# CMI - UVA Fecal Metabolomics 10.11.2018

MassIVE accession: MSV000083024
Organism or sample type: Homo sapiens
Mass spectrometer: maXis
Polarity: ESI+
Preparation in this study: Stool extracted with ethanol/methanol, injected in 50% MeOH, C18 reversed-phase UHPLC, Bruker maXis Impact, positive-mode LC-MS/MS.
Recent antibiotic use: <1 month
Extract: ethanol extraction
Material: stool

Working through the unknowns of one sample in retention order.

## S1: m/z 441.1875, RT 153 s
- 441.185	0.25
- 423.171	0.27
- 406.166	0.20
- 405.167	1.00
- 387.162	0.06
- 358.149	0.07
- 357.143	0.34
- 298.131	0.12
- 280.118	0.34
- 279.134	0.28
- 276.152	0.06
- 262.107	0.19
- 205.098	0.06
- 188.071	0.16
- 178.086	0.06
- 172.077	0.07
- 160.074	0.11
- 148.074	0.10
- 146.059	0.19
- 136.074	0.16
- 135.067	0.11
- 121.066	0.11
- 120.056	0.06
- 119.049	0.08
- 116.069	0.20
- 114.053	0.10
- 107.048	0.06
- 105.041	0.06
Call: Ion formula probably C20H29N2O9+.
Annotated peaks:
- m/z 107.048 C7H7O+
- m/z 119.049 C8H7O+
- m/z 135.067 C8H9NO+•
- m/z 146.059 C9H8NO+
- m/z 148.074 C9H10NO+
- m/z 178.086 C10H12NO2+
- m/z 188.071 C11H10NO2+
- m/z 262.107 C14H16NO4+
- m/z 279.134 C14H19N2O4+
- m/z 280.118 C14H18NO5+
- m/z 298.131 C17H18N2O3+•
- m/z 357.143 C19H21N2O5+ loss of CH8O4
- m/z 405.167 C20H25N2O7+ loss of 2 H2O
- m/z 441.185 C20H29N2O9+ (precursor)

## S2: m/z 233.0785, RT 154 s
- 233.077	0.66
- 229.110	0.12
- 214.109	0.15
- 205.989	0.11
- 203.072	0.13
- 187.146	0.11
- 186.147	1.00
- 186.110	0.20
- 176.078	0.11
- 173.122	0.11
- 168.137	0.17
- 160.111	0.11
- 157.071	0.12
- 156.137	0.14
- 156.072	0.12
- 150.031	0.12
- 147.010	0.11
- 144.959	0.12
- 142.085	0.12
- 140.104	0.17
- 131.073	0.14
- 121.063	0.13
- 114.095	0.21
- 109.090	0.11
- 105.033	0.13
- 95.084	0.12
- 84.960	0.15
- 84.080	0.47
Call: By mass alone: 84.080 C5H10N+. Possible markers: 84.080 (lysine or pipecolate immonium). Formula: undetermined. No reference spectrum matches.

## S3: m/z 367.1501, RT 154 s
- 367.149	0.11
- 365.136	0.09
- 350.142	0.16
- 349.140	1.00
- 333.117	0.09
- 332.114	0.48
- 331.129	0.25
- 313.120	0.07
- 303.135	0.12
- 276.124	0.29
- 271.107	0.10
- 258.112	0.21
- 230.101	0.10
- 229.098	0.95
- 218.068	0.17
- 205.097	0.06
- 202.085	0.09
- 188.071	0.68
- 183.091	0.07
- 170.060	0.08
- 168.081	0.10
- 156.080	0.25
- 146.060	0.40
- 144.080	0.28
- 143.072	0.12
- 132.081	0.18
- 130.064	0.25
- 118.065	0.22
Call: [M+H]+ of C17H22N2O7; probably 1-beta-D-Glucopyranosyl-L-tryptophan, NC(Cc1cn(C2OC(CO)C(O)C(O)C2O)c2ccccc12)C(=O)O or a near isomer.
Annotated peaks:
- m/z 118.065 C8H8N+
- m/z 130.064 C9H8N+
- m/z 132.081 C9H10N+
- m/z 143.072 C10H9N+•
- m/z 144.080 C10H10N+
- m/z 146.060 C9H8NO+
- m/z 156.080 C11H10N+
- m/z 168.081 C12H10N+
- m/z 170.060 C11H8NO+
- m/z 183.091 C12H11N2+
- m/z 188.071 C11H10NO2+
- m/z 202.085 C12H12NO2+
- m/z 205.097 C11H13N2O2+
- m/z 218.068 C11H10N2O3+•
- m/z 229.098 C13H13N2O2+
- m/z 258.112 C15H16NO3+
- m/z 271.107 C15H15N2O3+ loss of C2H8O4
- m/z 331.129 C17H19N2O5+ loss of 2 H2O
- m/z 349.140 C17H21N2O6+ loss of H2O
- m/z 367.149 C17H23N2O7+ (precursor)
Candidates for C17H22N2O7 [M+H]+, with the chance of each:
- 0.30 Tryptophan 2-C-mannoside, NC(Cc1c(C2OC(CO)C(O)C(O)C2O)[nH]c2ccccc12)C(=O)O
- 0.22 1-beta-D-Glucopyranosyl-L-tryptophan, NC(Cc1cn(C2OC(CO)C(O)C(O)C2O)c2ccccc12)C(=O)O
- 0.03 O=C(O)C1Cc2c([nH]c3ccccc23)C(C(O)C(O)C(O)C(O)CO)N1
- 0.45 not listed

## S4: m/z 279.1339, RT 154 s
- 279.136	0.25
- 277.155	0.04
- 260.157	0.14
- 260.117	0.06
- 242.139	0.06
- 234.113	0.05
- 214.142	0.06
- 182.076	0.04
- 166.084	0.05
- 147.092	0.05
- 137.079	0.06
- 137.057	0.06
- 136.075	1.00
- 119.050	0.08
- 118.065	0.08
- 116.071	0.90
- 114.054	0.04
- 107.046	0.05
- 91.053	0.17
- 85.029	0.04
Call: [M+H]+ of C14H18N2O4; probably tyrosyl-proline, NC(Cc1ccc(O)cc1)C(=O)N1CCCC1C(=O)O or a near isomer. Likely class: Carboxylic acids and derivatives.
Annotated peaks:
- m/z 85.029 C4H5O2+
- m/z 114.054 C5H8NO2+
- m/z 116.071 C5H10NO2+
- m/z 118.065 C8H8N+
- m/z 119.050 C8H7O+
- m/z 136.075 C8H10NO+
- m/z 147.092 C9H11N2+
- m/z 279.136 C14H19N2O4+ (precursor)
Candidates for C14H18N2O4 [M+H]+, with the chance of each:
- 0.43 tyrosyl-proline, NC(Cc1ccc(O)cc1)C(=O)N1CCCC1C(=O)O
- 0.57 not listed

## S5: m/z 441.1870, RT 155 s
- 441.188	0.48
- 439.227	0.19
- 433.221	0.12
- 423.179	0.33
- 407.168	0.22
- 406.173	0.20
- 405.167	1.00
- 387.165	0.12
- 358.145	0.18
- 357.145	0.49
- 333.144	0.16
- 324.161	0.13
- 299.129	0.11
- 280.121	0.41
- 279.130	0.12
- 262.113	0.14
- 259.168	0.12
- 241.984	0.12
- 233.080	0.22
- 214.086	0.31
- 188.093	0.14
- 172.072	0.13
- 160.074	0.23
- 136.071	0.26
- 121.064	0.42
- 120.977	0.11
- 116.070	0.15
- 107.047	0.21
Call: The ion is C20H29N2O9+. This scan alone may not settle the call.

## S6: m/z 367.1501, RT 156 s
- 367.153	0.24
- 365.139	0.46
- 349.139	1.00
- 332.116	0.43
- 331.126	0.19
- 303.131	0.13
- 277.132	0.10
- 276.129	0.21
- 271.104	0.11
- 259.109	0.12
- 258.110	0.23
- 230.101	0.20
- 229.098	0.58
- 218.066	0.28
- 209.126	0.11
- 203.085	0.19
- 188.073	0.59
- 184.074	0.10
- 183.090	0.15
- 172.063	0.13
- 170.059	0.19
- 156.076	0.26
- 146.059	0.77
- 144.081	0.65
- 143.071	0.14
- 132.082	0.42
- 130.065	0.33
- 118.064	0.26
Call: Likely formula C17H22N2O7 ([M+H]+, ion C17H23N2O7+). This scan alone may not settle the call.
Annotated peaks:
- m/z 118.064 C8H8N+
- m/z 130.065 C9H8N+
- m/z 143.071 C7H11O3+
- m/z 144.081 C10H10N+
- m/z 146.059 C9H8NO+
- m/z 172.063 C10H8N2O+•
- m/z 184.074 C12H10NO+
- m/z 203.085 C16H11+
- m/z 218.066 C8H12NO6+
- m/z 258.110 C12H18O6+•
- m/z 271.104 C12H17NO6+•
- m/z 303.131 C13H21NO7+•
- m/z 349.139 C17H21N2O6+ loss of H2O
- m/z 367.153 C17H23N2O7+ (precursor)
Candidates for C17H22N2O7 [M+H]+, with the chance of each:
- 0.12 1-beta-D-Glucopyranosyl-L-tryptophan, NC(Cc1cn(C2OC(CO)C(O)C(O)C2O)c2ccccc12)C(=O)O
- 0.10 O=C(O)C(Cc1c[nH]c2ccccc12)NCC(=O)C(O)C(O)C(O)CO
- 0.06 O=C(O)C(Cc1c[nH]c2ccccc12)NC1(CO)OC(CO)C(O)C1O
- 0.05 N-(1-Deoxy-1-fructosyl)tryptophan, O=C(O)C(Cc1c[nH]c2ccccc12)NCC1(O)OC(CO)C(O)C1O
- 0.04 O=C(O)C(Cc1c[nH]c2ccccc12)NC1(CO)OCC(O)C(O)C1O
- 0.63 not listed

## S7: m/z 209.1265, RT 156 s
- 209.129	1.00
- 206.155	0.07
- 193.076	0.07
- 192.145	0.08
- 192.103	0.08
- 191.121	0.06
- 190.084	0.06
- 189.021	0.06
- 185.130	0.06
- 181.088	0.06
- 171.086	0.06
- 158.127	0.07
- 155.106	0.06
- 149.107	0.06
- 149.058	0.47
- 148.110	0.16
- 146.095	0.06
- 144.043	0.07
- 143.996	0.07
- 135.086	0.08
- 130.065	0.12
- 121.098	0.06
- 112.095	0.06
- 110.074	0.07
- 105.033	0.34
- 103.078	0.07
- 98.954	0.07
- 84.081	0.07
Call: By mass alone: 149.107 C9H13N2+, 84.081 C5H10N+. Formula: undetermined. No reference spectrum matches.

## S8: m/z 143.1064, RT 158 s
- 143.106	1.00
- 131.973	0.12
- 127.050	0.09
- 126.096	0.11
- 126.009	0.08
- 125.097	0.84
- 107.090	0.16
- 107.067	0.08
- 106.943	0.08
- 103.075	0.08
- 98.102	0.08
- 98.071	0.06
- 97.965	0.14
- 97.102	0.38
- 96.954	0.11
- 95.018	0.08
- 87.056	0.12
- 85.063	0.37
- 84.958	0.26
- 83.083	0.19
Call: Likely formula C8H14O2 ([M+H]+, ion C8H15O2+).

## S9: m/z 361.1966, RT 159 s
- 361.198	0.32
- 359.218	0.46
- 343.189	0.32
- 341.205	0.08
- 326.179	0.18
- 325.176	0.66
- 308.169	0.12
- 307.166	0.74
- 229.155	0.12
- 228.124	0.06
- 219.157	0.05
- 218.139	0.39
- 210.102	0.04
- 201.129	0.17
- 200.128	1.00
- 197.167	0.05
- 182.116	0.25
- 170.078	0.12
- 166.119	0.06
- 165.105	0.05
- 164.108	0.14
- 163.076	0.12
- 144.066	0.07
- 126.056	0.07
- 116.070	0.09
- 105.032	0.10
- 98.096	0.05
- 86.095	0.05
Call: Likely formula C16H28N2O7 ([M+H]+, ion C16H29N2O7+). Likely class: Carboxylic acids and derivatives. This scan alone may not settle the call.
Annotated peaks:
- m/z 98.096 C6H12N+
- m/z 116.070 C5H10NO2+
- m/z 144.066 C6H10NO3+
- m/z 163.076 C10H11O2+
- m/z 200.128 C10H18NO3+
- m/z 218.139 C10H20NO4+
- m/z 307.166 C16H23N2O4+ loss of 3 H2O
- m/z 325.176 C16H25N2O5+ loss of 2 H2O
- m/z 361.198 C16H29N2O7+ (precursor)

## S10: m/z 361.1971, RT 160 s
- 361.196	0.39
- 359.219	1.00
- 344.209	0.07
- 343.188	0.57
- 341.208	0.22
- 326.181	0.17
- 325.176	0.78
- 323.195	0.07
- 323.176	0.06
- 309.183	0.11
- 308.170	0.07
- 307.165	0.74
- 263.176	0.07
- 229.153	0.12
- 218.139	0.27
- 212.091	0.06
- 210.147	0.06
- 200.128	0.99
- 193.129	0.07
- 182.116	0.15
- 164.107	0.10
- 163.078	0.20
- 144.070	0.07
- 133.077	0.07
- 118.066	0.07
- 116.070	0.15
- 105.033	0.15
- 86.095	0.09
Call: Likely formula C16H28N2O7 ([M+H]+, ion C16H29N2O7+). Likely class: Carboxylic acids and derivatives. This scan alone may not settle the call.
Annotated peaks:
- m/z 86.095 C5H12N+
- m/z 105.033 C7H5O+
- m/z 116.070 C5H10NO2+
- m/z 164.107 C10H14NO+
- m/z 200.128 C10H18NO3+
- m/z 212.091 C10H14NO4+
- m/z 218.139 C10H20NO4+
- m/z 263.176 C15H23N2O2+ loss of CH6O5
- m/z 307.165 C16H23N2O4+ loss of 3 H2O
- m/z 325.176 C16H25N2O5+ loss of 2 H2O
- m/z 361.196 C16H29N2O7+ (precursor)

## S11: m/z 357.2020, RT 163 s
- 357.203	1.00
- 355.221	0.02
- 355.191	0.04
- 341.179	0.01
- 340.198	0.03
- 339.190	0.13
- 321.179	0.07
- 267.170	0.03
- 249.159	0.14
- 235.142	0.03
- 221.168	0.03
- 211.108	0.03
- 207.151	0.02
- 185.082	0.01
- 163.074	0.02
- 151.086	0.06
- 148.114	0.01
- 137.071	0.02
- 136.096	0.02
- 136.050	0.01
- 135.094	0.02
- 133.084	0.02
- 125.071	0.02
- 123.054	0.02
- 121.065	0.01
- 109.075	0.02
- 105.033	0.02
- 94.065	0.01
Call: Ion formula probably C17H29N2O6+. This ion alone may not settle the call.
Annotated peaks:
- m/z 94.065 C6H8N+
- m/z 105.033 C7H5O+
- m/z 109.075 C6H9N2+
- m/z 121.065 C8H9O+
- m/z 123.054 C6H7N2O+
- m/z 125.071 C6H9N2O+
- m/z 136.096 C5H14NO3+
- m/z 137.071 C7H9N2O+
- m/z 151.086 C8H11N2O+
- m/z 211.108 C10H15N2O3+
- m/z 249.159 C14H21N2O2+
- m/z 267.170 C14H23N2O3+ loss of C3H6O3
- m/z 321.179 C17H25N2O4+ loss of 2 H2O
- m/z 339.190 C17H27N2O5+ loss of H2O
- m/z 340.198 C17H28N2O5+•
- m/z 357.203 C17H29N2O6+ (precursor)

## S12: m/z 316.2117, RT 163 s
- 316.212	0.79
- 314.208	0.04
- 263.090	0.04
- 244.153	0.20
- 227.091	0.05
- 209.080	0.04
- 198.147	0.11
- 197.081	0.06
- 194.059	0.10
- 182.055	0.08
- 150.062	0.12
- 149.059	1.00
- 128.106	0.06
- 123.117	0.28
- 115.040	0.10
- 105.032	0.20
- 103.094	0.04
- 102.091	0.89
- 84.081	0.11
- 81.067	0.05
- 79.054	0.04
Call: Ion formula probably C16H30NO5+. This scan alone may not settle the call.
Annotated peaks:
- m/z 79.054 C6H7+
- m/z 84.081 C5H10N+
- m/z 102.091 C5H12NO+
- m/z 105.032 C7H5O+
- m/z 123.117 C9H15+
- m/z 128.106 C7H14NO+
- m/z 149.059 C9H9O2+
- m/z 244.153 C12H22NO4+ loss of C4H8O
Candidates, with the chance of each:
- 0.32 COC(=O)CCC(=O)OCCN1C(C)(C)CC(O)CC1(C)C as [M+H]+
- 0.04 CCCCCC(=O)CCC1C(O)CC(=O)C1CCC(=O)O as [M+NH4]+
- 0.03 C=C(CC(=O)OC)OOCCN1C(C)(C)CC(O)CC1(C)C as [M+H]+
- 0.03 COC(=O)CCC(=O)OCCN1C(C)(C)CCC(O)C1(C)C as [M+H]+
- 0.58 not listed

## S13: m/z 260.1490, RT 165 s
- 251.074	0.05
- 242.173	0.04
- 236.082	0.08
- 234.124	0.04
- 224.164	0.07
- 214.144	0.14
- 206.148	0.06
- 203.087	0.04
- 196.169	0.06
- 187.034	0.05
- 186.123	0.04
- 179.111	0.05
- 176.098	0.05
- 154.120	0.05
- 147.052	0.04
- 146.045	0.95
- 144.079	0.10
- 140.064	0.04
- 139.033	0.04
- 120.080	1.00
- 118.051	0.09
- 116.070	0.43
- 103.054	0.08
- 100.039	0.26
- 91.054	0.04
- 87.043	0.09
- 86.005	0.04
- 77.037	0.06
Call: Likely formula C12H21NO5 ([M+H]+, ion C12H22NO5+). Likely class: Carboxylic acids and derivatives.
Annotated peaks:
- m/z 87.043 C4H7O2+
- m/z 91.054 C7H7+
- m/z 100.039 C4H6NO2+
- m/z 103.054 C8H7+
- m/z 116.070 C5H10NO2+
- m/z 120.080 C8H10N+
- m/z 146.045 C5H8NO4+
- m/z 214.144 C11H20NO3+ loss of CH2O2

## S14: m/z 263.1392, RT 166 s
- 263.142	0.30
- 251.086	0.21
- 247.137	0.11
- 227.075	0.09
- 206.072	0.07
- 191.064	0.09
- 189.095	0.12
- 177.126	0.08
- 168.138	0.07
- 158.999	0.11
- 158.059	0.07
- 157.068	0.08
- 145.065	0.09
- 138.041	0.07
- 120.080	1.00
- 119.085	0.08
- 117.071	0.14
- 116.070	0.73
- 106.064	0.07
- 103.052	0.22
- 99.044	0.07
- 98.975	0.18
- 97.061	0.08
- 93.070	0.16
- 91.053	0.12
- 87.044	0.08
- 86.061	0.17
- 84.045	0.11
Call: Likely formula C14H18N2O3 ([M+H]+, ion C14H19N2O3+). Likely class: Carboxylic acids and derivatives.
Annotated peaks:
- m/z 84.045 C4H6NO+
- m/z 86.061 C4H8NO+
- m/z 87.044 C4H7O2+
- m/z 93.070 C7H9+
- m/z 99.044 C5H7O2+
- m/z 106.064 C7H8N+
- m/z 116.070 C5H10NO2+
- m/z 119.085 C9H11+
- m/z 120.080 C8H10N+
- m/z 145.065 C10H9O+
- m/z 158.059 C10H8NO+
- m/z 177.126 C12H17O+ loss of C2H2N2O2

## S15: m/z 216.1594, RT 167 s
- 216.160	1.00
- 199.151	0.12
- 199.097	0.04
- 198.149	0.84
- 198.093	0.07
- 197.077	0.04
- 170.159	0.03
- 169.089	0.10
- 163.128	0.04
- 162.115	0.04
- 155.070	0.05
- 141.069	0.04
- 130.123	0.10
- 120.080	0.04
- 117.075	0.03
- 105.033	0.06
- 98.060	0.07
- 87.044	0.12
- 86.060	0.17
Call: Likely formula C11H21NO3 ([M+H]+, ion C11H22NO3+). This scan alone may not settle the call.
Annotated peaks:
- m/z 86.060 C4H8NO+
- m/z 87.044 C4H7O2+
- m/z 98.060 C5H8NO+
- m/z 105.033 C7H5O+
- m/z 120.080 C8H10N+ loss of C3H12O3
- m/z 130.123 C7H16NO+ loss of C4H6O2
- m/z 198.149 C11H20NO2+ loss of H2O
- m/z 216.160 C11H22NO3+ (precursor)

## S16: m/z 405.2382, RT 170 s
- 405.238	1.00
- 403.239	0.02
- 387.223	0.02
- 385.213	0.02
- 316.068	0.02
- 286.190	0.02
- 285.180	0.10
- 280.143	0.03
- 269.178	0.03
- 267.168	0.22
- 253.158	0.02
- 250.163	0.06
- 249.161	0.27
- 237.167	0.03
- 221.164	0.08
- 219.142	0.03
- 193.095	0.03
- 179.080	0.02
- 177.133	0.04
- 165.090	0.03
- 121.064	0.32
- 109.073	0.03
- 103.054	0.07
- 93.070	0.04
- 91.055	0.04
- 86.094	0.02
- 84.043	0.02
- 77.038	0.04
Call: Ion formula probably C22H33N2O5+. This ion alone may not settle the call.
Annotated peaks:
- m/z 77.038 C6H5+
- m/z 84.043 C4H6NO+
- m/z 91.055 C7H7+
- m/z 93.070 C7H9+
- m/z 103.054 C8H7+
- m/z 121.064 C8H9O+
- m/z 165.090 C10H13O2+
- m/z 221.164 C13H21N2O+
- m/z 253.158 C18H21O+
- m/z 285.180 C14H25N2O4+
- m/z 405.238 C22H33N2O5+ (precursor)

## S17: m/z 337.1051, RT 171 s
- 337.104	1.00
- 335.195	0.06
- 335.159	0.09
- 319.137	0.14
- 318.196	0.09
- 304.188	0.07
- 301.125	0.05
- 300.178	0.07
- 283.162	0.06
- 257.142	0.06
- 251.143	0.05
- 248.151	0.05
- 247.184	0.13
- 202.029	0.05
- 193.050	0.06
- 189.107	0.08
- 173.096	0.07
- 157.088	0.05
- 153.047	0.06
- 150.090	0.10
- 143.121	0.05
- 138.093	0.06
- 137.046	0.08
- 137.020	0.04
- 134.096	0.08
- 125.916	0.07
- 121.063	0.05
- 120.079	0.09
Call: Ion formula probably C18H18NaO5+. This ion alone may not settle the call.

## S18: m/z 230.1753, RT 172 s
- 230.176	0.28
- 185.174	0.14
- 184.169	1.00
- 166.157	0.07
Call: Likely formula C12H23NO3 ([M+H]+, ion C12H24NO3+). Likely class: Carboxylic acids and derivatives. This scan alone may not settle the call.
Annotated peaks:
- m/z 184.169 C11H22NO+ loss of CH2O2
- m/z 230.176 C12H24NO3+ (precursor)

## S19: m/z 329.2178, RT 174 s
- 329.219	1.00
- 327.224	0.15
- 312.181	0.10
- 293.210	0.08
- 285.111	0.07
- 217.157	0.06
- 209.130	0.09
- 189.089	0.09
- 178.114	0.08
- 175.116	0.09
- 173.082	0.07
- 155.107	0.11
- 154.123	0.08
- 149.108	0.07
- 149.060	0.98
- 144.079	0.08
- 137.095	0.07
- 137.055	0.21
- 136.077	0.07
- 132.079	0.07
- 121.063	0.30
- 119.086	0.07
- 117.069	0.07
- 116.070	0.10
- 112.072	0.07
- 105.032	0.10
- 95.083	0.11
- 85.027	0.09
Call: Likely formula C15H28N4O4 ([M+H]+, ion C15H29N4O4+). Likely class: Carboxylic acids and derivatives. This scan alone may not settle the call.
Annotated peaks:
- m/z 105.032 C5H3N3+•
- m/z 116.070 C5H10NO2+
- m/z 117.069 C9H9+
- m/z 119.086 C9H11+
- m/z 121.063 C6H7N3+•
- m/z 137.055 C3H9N2O4+
- m/z 137.095 C9H13O+
- m/z 149.060 C9H9O2+
- m/z 154.123 C9H16NO+
- m/z 155.107 C9H15O2+
- m/z 173.082 C9H9N4+
- m/z 329.219 C15H29N4O4+ (precursor)
